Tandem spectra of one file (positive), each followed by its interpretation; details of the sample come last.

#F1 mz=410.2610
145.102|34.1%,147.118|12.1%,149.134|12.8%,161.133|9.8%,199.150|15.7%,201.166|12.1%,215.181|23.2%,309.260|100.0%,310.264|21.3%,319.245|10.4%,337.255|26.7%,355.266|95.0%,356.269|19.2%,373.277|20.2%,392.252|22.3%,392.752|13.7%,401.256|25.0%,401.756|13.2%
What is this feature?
Mass differences fit H2O to 392.252. By mass alone: 149.134 C11H17+. RT 5.7 min.

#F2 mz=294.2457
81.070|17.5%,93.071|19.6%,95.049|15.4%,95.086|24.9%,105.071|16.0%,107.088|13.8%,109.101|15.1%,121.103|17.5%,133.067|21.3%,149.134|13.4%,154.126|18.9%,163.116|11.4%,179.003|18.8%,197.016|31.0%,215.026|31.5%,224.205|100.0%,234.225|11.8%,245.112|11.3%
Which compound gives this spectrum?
Ion formula probably C18H32NO2+. This scan alone may not settle the call. Some main peaks are unassigned, so the spectrum may be mixed. RT 5.5 min.

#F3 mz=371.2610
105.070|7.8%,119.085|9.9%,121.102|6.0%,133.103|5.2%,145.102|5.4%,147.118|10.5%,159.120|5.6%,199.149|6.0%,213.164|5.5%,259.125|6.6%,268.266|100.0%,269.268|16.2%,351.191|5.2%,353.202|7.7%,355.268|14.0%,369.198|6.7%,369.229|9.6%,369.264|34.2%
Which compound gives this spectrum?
The ion is C24H35O3+. This scan alone may not settle the call. Some main peaks are unassigned, so the spectrum may be mixed. RT 5.8 min.

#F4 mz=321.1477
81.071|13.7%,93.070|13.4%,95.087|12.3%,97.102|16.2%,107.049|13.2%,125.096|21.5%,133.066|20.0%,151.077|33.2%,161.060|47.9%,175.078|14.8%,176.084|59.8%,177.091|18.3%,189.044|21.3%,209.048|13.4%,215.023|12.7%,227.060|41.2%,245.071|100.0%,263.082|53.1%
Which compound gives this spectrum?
Probably not a sample metabolite as such: calcium adduct ion, CaC12H27NO6+. Confidence 0.52. RT 5.8 min.

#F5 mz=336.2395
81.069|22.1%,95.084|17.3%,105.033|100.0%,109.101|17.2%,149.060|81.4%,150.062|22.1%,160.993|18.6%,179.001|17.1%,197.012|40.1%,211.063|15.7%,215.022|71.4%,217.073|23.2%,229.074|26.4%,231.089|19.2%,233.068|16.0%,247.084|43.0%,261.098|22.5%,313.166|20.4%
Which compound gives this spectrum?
Probably not a sample metabolite as such: calcium adduct ion, CaC15H38NO4+. Confidence 0.54. RT 6.2 min.

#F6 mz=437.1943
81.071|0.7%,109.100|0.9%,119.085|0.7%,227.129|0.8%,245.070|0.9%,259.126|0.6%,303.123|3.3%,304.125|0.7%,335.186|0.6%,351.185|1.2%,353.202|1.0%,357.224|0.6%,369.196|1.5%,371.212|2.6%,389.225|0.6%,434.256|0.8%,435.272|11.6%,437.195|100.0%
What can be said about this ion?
Ion formula probably C24H30NaO6+. This scan alone may not settle the call. RT 5.8 min.

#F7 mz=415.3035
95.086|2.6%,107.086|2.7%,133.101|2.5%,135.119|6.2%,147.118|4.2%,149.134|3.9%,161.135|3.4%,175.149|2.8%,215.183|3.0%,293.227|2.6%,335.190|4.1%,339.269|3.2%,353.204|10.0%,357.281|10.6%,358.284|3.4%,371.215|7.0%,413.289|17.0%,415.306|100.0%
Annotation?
By mass alone: 149.134 C11H17+, 135.119 C10H15+, 107.086 C8H11+. RT 5.6 min.

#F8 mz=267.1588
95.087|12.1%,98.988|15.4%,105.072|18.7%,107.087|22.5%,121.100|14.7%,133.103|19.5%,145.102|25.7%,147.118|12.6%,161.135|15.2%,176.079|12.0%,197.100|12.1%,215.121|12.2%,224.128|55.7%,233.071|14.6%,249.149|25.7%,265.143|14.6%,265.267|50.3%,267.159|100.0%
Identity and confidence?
Ion formula probably C15H23O4+. RT 5.6 min.

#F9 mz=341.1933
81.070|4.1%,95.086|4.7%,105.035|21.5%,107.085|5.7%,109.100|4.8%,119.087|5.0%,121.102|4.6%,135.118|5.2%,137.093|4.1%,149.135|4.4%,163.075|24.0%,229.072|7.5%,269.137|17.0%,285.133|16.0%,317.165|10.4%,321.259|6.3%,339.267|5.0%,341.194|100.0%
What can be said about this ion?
Ion formula probably C16H30NaO6+. The call may need more than this one scan. Confidence 0.56. RT 5.9 min.
Assigned peaks: 341.194 = C16H30NaO6+ precursor; 285.133 = C12H22NaO6+ (loss of C4H8); 163.075 = C10H11O2+ (loss of C6H19NaO4); 137.093 = C7H14NaO+; 135.118 = C10H15+; 121.102 = C9H13+; 119.087 = C9H11+; 107.085 = C8H11+; 105.035 = C7H5O+; 95.086 = C7H11+; 81.070 = C6H9+

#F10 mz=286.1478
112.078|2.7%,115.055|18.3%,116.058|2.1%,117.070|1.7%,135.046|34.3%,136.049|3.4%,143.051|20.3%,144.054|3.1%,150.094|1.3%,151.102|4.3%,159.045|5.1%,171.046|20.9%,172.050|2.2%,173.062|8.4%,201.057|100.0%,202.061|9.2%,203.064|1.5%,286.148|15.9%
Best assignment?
Ion formula probably C17H20NO3+. This scan alone may not settle the call. RT 5.5 min.

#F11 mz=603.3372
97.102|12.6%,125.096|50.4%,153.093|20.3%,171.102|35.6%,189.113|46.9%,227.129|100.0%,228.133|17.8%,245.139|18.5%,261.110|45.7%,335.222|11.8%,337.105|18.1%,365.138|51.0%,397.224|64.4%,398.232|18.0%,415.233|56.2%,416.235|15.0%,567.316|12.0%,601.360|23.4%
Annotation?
Ion formula probably C30H51O12+. RT 5.8 min.
Assigned peaks: 567.316 = C30H47O10+ (loss of 2 H2O); 415.233 = C21H35O8+ (loss of C9H16O4); 397.224 = C21H33O7+; 335.222 = C20H31O4+; 261.110 = C15H17O4+; 245.139 = C12H21O5+; 227.129 = C12H19O4+; 189.113 = C9H17O4+; 171.102 = C9H15O3+; 153.093 = C9H13O2+; 125.096 = C8H13O+; 97.102 = C7H13+

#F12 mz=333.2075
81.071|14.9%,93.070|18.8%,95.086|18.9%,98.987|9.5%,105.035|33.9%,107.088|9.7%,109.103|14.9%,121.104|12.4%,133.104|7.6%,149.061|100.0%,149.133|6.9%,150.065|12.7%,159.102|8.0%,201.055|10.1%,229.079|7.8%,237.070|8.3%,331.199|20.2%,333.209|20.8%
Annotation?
Ion formula probably C20H29O4+. Confidence 0.80. RT 5.5 min.
Assigned peaks: 333.209 = C20H29O4+ precursor; 159.102 = C8H15O3+ (loss of C12H14O); 149.133 = C11H17+ (loss of C9H12O4); 149.061 = C9H9O2+ (loss of C11H20O2); 109.103 = C8H13+; 107.088 = C8H11+; 105.035 = C7H5O+; 95.086 = C7H11+; 93.070 = C7H9+; 81.071 = C6H9+

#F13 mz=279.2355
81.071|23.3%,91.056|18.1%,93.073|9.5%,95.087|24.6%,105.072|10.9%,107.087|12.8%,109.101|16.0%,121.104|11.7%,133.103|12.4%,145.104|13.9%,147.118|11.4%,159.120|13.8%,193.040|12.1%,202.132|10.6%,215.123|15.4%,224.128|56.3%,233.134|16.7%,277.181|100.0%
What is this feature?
The ion is C18H31O2+. This scan alone may not settle the call. Some main peaks are unassigned, so the spectrum may be mixed. RT 5.4 min.

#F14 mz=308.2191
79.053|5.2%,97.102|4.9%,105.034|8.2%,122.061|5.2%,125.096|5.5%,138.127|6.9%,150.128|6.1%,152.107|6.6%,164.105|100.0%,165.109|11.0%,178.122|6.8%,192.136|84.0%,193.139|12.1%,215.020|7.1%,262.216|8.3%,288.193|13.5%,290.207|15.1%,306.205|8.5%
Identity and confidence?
Ion formula probably C18H30NO3+. This scan alone may not settle the call. Some main peaks are unassigned, so the spectrum may be mixed. RT 6.3 min.

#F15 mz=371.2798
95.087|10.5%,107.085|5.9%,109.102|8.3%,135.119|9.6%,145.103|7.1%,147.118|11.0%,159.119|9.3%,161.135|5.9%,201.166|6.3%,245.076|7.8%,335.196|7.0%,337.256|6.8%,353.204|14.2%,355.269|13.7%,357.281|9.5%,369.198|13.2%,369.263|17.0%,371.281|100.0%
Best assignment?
By mass alone: 135.119 C10H15+, 109.102 C8H13+, 95.087 C7H11+. RT 5.5 min.

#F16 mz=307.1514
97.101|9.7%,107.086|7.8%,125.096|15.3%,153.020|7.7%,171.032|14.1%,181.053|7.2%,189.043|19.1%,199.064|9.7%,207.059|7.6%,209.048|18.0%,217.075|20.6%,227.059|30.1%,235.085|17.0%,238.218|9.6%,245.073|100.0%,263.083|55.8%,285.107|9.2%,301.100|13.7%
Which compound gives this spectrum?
By mass alone: 97.101 C7H13+. RT 5.7 min.

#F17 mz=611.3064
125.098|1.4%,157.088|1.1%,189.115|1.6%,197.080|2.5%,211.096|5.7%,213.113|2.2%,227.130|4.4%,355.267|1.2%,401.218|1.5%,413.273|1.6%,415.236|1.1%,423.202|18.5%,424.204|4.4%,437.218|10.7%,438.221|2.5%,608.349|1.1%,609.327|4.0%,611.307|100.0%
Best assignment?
Ion formula probably C29H48NaO12+. RT 5.6 min.
Assigned peaks: 611.307 = C29H48NaO12+ precursor; 355.267 = C24H35O2+; 227.130 = C12H19O4+; 157.088 = C8H13O3+; 125.098 = C8H13O+

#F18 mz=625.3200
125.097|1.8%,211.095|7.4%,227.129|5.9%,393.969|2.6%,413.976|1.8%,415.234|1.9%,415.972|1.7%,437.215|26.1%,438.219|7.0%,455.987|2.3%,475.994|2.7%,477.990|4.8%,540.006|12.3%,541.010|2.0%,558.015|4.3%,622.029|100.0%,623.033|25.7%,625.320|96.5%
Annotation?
The ion is C30H50NaO12+. Another ion of the same compound would help confirm this. Some main peaks are unassigned, so the spectrum may be mixed. RT 5.8 min.

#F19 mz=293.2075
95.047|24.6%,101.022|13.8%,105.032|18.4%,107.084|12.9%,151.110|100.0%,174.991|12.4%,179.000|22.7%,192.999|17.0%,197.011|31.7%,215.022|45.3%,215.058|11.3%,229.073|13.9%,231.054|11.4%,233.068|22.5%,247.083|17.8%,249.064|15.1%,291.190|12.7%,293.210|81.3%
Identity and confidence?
Ion formula probably C16H30NaO3+. This scan alone may not settle the call. RT 6.3 min.

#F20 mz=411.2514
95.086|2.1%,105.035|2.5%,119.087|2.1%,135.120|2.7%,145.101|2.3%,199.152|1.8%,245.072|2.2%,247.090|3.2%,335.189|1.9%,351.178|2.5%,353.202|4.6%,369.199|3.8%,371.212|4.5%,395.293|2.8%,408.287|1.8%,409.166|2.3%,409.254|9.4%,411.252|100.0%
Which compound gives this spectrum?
The ion is C24H36NaO4+. This scan alone may not settle the call. RT 5.7 min.

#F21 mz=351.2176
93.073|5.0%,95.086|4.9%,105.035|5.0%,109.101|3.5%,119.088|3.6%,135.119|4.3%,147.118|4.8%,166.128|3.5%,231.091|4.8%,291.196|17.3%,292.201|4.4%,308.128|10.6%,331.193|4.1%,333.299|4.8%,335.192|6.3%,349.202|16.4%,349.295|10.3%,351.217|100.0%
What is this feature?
The ion is C20H31O5+. RT 5.5 min.

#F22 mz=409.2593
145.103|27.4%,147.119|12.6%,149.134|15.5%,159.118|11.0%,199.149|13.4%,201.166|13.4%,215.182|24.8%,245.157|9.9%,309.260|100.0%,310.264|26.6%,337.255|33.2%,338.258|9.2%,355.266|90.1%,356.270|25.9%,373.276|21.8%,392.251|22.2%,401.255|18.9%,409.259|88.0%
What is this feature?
By mass alone: 149.134 C11H17+. RT 5.6 min.

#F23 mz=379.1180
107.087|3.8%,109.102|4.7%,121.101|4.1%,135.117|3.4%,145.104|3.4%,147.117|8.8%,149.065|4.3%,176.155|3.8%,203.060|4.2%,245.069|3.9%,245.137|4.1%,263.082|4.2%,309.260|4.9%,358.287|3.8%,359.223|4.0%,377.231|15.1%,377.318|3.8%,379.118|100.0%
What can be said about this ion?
By mass alone: 109.102 C8H13+, 107.087 C8H11+. RT 5.6 min.

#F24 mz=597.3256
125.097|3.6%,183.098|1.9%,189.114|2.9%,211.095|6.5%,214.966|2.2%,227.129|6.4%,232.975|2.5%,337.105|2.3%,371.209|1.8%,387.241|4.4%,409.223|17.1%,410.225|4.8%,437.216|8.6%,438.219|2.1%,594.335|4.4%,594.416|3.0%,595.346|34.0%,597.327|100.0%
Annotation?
The ion is C29H50NaO11+. Class: Glycerolipids. Confidence 0.98. RT 5.7 min.
Assigned peaks: 597.327 = C29H50NaO11+ precursor; 437.216 = C21H34NaO8+ (loss of C8H16O3); 227.129 = C12H19O4+; 189.114 = C9H17O4+; 183.098 = C8H16NaO3+; 125.097 = C8H13O+

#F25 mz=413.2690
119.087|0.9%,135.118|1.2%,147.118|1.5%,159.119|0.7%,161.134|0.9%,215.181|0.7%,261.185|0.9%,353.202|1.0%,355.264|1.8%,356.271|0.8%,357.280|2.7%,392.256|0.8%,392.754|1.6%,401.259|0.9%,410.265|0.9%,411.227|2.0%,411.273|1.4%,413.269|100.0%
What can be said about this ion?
Ion formula probably C24H38NaO4+. This scan alone may not settle the call. Confidence 0.67. RT 5.6 min.
Assigned peaks: 413.269 = C24H38NaO4+ precursor; 215.181 = C16H23+ (loss of C8H15NaO4); 161.134 = C12H17+; 147.118 = C11H15+; 135.118 = C10H15+; 119.087 = C9H11+
Possible structures for C24H38O4 [M+Na]+ (probability): 0.21 3a,7k-chenodeoxy-cholic-acid, CC(CCC(=O)O)C1CCC2C3C(=O)CC4CC(O)CCC4(C)C3CCC12C; 0.07 12-Ketolithocholic acid, CC(CCC(=O)O)C1CCC2C3CCC4CC(O)CCC4(C)C3CC(=O)C12C; 0.72 none of these

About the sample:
Source: Homo sapiens
Acquired on: impact
This injection: extract: methanol-water (1:1); clinical group: healthy; method: C18 reverse phase, positive ESI, Bruker Maxis Impact; material: feces
Study: SEED Grants - - Fecal
Keywords: GNPS, SEED Grants, Metabolomics, Fecal
